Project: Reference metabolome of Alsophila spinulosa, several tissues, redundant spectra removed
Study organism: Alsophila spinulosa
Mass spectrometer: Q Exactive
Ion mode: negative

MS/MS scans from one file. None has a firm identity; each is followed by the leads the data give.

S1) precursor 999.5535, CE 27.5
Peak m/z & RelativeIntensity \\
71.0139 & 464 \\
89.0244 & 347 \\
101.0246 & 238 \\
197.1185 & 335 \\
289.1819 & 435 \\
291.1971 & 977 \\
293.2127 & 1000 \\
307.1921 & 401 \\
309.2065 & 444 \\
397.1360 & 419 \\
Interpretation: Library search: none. Formula: undetermined. Fragments with one fitting formula: 101.0246 C4H5O3-, 89.0244 C3H5O3-, 71.0139 C3H3O2-. Possible markers: 89.0244 (lactate).

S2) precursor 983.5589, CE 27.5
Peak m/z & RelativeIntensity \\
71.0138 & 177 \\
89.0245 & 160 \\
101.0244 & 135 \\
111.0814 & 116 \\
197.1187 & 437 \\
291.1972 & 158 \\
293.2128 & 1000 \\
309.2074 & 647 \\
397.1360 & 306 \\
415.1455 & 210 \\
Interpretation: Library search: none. Formula: undetermined. Fragments with one fitting formula: 111.0814 C7H11O-, 101.0244 C4H5O3-, 89.0245 C3H5O3-, 71.0138 C3H3O2-. Possible markers: 89.0245 (lactate).

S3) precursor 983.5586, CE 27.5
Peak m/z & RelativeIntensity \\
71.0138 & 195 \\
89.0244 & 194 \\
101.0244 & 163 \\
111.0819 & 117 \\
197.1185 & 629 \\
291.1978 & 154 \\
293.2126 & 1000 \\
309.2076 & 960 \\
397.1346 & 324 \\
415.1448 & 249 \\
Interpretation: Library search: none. Formula: undetermined. Fragments with one fitting formula: 111.0819 C7H11O-, 101.0244 C4H5O3-, 89.0244 C3H5O3-, 71.0138 C3H3O2-. Possible markers: 89.0244 (lactate).

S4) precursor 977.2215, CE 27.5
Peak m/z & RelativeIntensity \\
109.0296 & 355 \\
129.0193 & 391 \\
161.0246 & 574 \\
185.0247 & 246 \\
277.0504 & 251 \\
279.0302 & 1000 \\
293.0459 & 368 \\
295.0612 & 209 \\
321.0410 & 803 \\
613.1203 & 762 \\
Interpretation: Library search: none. Formula: undetermined. Fragments with one fitting formula: 129.0193 C5H5O4-, 109.0296 C6H5O2-.

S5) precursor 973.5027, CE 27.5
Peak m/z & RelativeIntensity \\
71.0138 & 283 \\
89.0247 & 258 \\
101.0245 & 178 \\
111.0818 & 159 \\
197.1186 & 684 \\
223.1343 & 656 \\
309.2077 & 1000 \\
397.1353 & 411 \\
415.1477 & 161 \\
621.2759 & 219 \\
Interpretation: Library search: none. Formula: undetermined. Fragments with one fitting formula: 111.0818 C7H11O-, 101.0245 C4H5O3-, 89.0247 C3H5O3-, 71.0138 C3H3O2-. Possible markers: 89.0247 (lactate).

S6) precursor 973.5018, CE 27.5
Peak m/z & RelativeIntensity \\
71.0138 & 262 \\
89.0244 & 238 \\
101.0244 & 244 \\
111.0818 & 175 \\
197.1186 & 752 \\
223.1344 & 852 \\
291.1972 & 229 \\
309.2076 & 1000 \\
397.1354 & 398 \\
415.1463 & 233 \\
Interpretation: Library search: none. Formula: undetermined. Fragments with one fitting formula: 111.0818 C7H11O-, 101.0244 C4H5O3-, 89.0244 C3H5O3-, 71.0138 C3H3O2-. Possible markers: 89.0244 (lactate).

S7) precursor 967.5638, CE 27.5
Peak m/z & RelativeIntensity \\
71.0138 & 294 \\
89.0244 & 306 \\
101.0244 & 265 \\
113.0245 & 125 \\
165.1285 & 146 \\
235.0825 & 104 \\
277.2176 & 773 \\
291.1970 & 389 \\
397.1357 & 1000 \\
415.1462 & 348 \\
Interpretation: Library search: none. Formula: undetermined. Fragments with one fitting formula: 165.1285 C11H17O-, 113.0245 C5H5O3-, 101.0244 C4H5O3-, 89.0244 C3H5O3-, 71.0138 C3H3O2-. Possible markers: 89.0244 (lactate).

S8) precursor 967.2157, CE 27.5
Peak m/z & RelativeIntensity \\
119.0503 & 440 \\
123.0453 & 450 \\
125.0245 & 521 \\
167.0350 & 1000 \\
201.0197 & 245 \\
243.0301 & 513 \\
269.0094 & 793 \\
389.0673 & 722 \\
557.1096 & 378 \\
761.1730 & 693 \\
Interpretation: Likely formula C45H44O24 ([M-H]-, ion C45H43O24-).
Fragment ions: m/z 761.1730 C38H33O17-; m/z 557.1096 C30H21O11-; m/z 389.0673 C22H13O7-; m/z 243.0301 C13H7O5-; m/z 167.0350 C8H7O4-; m/z 125.0245 C6H5O3-; m/z 123.0453 C7H7O2-; m/z 119.0503 C8H7O-

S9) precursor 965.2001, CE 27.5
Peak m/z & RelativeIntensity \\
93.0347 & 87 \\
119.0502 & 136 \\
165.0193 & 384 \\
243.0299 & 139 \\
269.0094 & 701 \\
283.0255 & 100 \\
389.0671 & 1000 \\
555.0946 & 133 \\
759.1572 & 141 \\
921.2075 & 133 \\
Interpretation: Best ion formula, uncertain: C45H41O24-.
Fragment ions: m/z 921.2075 C44H41O22-; m/z 759.1572 C38H31O17-; m/z 555.0946 C30H19O11-; m/z 389.0671 C22H13O7-; m/z 243.0299 C13H7O5-; m/z 165.0193 C8H5O4-; m/z 119.0502 C8H7O-; m/z 93.0347 C6H5O-

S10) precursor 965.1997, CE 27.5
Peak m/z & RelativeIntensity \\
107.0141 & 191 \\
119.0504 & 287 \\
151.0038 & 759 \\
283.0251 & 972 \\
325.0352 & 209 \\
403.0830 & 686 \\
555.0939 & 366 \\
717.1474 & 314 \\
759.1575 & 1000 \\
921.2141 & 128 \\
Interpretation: Best ion formula, uncertain: C45H41O24-.
Fragment ions: m/z 759.1575 C38H31O17-; m/z 717.1474 C36H29O16-; m/z 555.0939 C30H19O11-; m/z 403.0830 C23H15O7-; m/z 325.0352 C17H9O7-; m/z 119.0504 C8H7O-

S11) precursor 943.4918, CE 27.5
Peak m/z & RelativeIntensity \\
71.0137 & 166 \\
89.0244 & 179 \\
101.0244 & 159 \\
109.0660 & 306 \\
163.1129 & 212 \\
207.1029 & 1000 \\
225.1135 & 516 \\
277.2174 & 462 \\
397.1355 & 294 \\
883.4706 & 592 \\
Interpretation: Best ion formula, uncertain: C47H75O19-.
Fragment ions: m/z 883.4706 C45H71O17-; m/z 397.1355 C15H25O12-; m/z 277.2174 C18H29O2-; m/z 225.1135 C12H17O4-; m/z 207.1029 C12H15O3-; m/z 163.1129 C11H15O-; m/z 109.0660 C7H9O-; m/z 101.0244 C4H5O3-; m/z 89.0244 C3H5O3-; m/z 71.0137 C3H3O2-

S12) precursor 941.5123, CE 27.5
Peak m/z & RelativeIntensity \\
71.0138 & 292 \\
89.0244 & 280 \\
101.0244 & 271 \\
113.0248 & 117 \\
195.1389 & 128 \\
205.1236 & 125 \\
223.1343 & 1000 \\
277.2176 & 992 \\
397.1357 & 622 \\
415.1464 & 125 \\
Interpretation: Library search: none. Formula: undetermined. Fragments with one fitting formula: 113.0248 C5H5O3-, 101.0244 C4H5O3-, 89.0244 C3H5O3-, 71.0138 C3H3O2-. Possible markers: 89.0244 (lactate).

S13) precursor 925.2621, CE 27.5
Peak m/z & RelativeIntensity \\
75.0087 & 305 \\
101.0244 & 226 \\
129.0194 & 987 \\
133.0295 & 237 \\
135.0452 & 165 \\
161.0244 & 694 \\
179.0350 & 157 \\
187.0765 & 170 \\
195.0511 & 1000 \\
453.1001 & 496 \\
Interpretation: Best ion formula, uncertain: C41H49O24-.
Fragment ions: m/z 195.0511 C6H11O7-; m/z 187.0765 C12H11O2-; m/z 179.0350 C9H7O4-; m/z 161.0244 C9H5O3-; m/z 135.0452 C8H7O2-; m/z 133.0295 C8H5O2-; m/z 129.0194 C5H5O4-; m/z 101.0244 C4H5O3-; m/z 75.0087 C2H3O3-

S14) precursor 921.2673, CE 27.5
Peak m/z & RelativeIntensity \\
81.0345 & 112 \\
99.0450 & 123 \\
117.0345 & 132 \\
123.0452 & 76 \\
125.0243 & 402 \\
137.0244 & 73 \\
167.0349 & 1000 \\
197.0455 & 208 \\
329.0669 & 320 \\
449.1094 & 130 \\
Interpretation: Best ion formula, uncertain: C42H49O23-.
Fragment ions: m/z 449.1094 C21H21O11-; m/z 329.0669 C17H13O7-; m/z 197.0455 C9H9O5-; m/z 167.0349 C8H7O4-; m/z 137.0244 C7H5O3-; m/z 125.0243 C6H5O3-; m/z 123.0452 C7H7O2-; m/z 117.0345 C8H5O-; m/z 99.0450 C5H7O2-; m/z 81.0345 C5H5O-

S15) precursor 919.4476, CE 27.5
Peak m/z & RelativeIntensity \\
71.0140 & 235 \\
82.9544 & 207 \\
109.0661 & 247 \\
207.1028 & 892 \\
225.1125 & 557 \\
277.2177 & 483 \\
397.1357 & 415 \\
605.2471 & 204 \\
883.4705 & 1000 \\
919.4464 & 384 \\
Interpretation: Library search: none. Formula: undetermined. Mass differences fit HCl to 883.4705. Fragments with one fitting formula: 109.0661 C7H9O-, 71.0140 C3H3O2-.

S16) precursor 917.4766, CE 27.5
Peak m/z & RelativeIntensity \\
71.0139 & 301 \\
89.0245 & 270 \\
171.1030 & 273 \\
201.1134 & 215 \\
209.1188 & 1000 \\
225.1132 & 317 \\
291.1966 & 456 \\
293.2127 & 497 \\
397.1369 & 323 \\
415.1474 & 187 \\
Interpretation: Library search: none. Formula: undetermined. Fragments with one fitting formula: 171.1030 C9H15O3-, 89.0245 C3H5O3-, 71.0139 C3H3O2-. Possible markers: 89.0245 (lactate).

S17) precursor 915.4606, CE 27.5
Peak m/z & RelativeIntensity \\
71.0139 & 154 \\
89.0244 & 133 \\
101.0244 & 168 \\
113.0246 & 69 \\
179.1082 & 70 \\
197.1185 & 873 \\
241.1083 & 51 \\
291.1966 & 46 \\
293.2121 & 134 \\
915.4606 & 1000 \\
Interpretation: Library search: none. Formula: undetermined. Fragments with one fitting formula: 113.0246 C5H5O3-, 101.0244 C4H5O3-, 89.0244 C3H5O3-, 71.0139 C3H3O2-. Possible markers: 89.0244 (lactate).

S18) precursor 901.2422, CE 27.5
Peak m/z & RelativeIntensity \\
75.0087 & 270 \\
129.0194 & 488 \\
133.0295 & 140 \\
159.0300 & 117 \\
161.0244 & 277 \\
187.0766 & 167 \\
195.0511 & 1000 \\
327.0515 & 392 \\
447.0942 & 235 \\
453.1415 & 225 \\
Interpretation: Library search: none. Formula: undetermined. Fragments with one fitting formula: 159.0300 C6H7O5-, 129.0194 C5H5O4-, 75.0087 C2H3O3-.

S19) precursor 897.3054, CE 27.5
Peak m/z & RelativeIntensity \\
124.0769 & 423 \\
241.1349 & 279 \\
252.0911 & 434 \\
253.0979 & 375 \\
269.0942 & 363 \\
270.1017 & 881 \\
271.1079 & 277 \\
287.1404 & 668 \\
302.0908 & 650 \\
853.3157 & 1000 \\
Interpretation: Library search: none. Formula: undetermined. Mass differences fit CO2 to 853.3157. Fragments with one fitting formula: 124.0769 C7H10NO-.

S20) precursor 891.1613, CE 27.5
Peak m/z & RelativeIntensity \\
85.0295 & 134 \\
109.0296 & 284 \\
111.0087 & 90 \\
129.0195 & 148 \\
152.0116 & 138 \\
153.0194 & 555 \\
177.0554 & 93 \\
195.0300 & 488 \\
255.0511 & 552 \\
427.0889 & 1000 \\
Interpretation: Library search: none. Formula: undetermined. Fragments with one fitting formula: 129.0195 C5H5O4-, 111.0087 C5H3O3-, 109.0296 C6H5O2-, 85.0295 C4H5O2-.

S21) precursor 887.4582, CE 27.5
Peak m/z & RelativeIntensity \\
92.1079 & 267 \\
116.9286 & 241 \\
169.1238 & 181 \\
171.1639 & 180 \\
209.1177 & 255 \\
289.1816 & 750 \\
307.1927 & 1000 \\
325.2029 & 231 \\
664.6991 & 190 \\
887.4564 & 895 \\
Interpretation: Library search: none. Formula: undetermined. Fragments with one fitting formula: 169.1238 C10H17O2-.

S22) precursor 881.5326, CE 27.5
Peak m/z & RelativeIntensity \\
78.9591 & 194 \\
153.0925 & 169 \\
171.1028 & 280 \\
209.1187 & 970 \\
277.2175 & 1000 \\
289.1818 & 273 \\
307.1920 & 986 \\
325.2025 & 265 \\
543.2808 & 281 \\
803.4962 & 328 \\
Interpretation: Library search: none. Formula: undetermined. Fragments with one fitting formula: 171.1028 C9H15O3-, 153.0925 C9H13O2-.

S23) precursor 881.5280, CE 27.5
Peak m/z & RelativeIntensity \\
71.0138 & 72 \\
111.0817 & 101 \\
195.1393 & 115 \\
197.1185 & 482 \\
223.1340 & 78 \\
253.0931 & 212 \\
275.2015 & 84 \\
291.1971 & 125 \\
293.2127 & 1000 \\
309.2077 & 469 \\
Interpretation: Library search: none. Formula: undetermined. Fragments with one fitting formula: 111.0817 C7H11O-, 71.0138 C3H3O2-.

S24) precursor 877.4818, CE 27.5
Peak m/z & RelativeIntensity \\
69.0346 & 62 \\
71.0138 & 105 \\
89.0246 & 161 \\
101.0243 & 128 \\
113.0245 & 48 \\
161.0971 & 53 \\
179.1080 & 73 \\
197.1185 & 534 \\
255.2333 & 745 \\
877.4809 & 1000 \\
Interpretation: Best ion formula, uncertain: C43H73O18-.
Fragment ions: m/z 877.4809 C43H73O18- (precursor); m/z 255.2333 C16H31O2-; m/z 197.1185 C11H17O3-; m/z 179.1080 C11H15O2-; m/z 161.0971 C11H13O-; m/z 113.0245 C5H5O3-; m/z 101.0243 C4H5O3-; m/z 89.0246 C3H5O3-; m/z 71.0138 C3H3O2-; m/z 69.0346 C4H5O-

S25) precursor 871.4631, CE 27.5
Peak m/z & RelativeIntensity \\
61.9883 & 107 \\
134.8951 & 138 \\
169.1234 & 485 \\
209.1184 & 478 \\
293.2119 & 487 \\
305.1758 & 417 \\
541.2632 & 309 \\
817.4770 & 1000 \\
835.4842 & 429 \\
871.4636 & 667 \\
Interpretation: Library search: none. Formula: undetermined. Fragments with one fitting formula: 169.1234 C10H17O2-.

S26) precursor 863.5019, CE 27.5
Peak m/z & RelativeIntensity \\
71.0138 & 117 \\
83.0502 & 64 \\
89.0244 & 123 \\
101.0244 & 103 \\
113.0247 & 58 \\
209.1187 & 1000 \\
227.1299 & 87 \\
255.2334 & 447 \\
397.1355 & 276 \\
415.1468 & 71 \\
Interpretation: Best ion formula, uncertain: C43H75O17-.
Fragment ions: m/z 415.1468 C15H27O13-; m/z 397.1355 C15H25O12-; m/z 255.2334 C16H31O2-; m/z 227.1299 C12H19O4-; m/z 209.1187 C12H17O3-; m/z 113.0247 C5H5O3-; m/z 101.0244 C4H5O3-; m/z 89.0244 C3H5O3-; m/z 83.0502 C5H7O-; m/z 71.0138 C3H3O2-

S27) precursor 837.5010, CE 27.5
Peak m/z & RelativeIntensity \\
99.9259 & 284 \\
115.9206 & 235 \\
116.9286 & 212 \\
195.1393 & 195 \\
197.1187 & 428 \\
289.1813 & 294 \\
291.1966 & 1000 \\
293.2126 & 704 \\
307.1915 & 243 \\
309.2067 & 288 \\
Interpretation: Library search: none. Formula: undetermined.

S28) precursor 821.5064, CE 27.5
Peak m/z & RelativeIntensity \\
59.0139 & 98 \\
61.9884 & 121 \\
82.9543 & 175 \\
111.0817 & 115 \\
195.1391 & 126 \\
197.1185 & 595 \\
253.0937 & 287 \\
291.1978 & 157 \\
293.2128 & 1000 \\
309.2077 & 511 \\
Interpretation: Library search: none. Formula: undetermined. Fragments with one fitting formula: 111.0817 C7H11O-, 59.0139 C2H3O2-.

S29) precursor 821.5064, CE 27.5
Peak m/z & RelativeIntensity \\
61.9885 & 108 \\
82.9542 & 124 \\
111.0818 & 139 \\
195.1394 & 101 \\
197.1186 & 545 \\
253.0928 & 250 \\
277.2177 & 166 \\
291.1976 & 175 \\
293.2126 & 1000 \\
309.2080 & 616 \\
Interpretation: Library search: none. Formula: undetermined. Fragments with one fitting formula: 111.0818 C7H11O-.

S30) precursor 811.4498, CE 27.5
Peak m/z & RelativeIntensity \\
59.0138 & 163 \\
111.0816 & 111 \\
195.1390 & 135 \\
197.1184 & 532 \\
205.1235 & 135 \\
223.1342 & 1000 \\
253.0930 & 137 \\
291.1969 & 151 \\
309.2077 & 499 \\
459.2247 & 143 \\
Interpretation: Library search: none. Formula: undetermined. Fragments with one fitting formula: 111.0816 C7H11O-, 59.0138 C2H3O2-.

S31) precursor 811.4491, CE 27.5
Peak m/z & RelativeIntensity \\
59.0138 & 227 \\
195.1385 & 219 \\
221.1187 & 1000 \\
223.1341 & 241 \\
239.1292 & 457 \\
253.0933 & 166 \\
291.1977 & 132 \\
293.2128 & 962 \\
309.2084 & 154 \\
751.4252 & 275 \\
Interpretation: Best ion formula, uncertain: C42H67O15-.
Fragment ions: m/z 309.2084 C18H29O4-; m/z 293.2128 C18H29O3-; m/z 291.1977 C18H27O3-; m/z 253.0933 C9H17O8-; m/z 239.1292 C13H19O4-; m/z 223.1341 C13H19O3-; m/z 221.1187 C13H17O3-; m/z 195.1385 C12H19O2-; m/z 59.0138 C2H3O2-

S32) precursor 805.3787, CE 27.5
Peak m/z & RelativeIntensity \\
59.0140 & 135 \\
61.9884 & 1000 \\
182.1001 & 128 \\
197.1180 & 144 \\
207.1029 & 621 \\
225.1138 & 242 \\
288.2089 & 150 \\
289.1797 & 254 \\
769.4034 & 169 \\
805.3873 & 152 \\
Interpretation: Best ion formula, uncertain: C40H58ClN4O11-.
Fragment ions: m/z 805.3873 C40H58ClN4O11- (precursor); m/z 769.4034 C40H57N4O11-; m/z 289.1797 C13H26ClN4O-; m/z 288.2089 C17H26N3O-; m/z 59.0140 C2H3O2-

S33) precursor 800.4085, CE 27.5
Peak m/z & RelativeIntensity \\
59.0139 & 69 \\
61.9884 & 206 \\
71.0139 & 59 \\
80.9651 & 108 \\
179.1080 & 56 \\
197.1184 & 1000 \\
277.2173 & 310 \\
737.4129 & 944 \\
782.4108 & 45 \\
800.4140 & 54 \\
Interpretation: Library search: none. Formula: undetermined. Fragments with one fitting formula: 71.0139 C3H3O2-, 59.0139 C2H3O2-.

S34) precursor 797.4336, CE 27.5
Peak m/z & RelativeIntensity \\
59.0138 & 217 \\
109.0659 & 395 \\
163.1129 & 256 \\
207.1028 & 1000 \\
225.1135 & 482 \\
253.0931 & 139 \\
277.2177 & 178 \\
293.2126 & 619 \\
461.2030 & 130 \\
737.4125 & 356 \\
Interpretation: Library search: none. Formula: undetermined. Mass differences fit C2H4O2 to 737.4125. Fragments with one fitting formula: 163.1129 C11H15O-, 109.0659 C7H9O-, 59.0138 C2H3O2-.
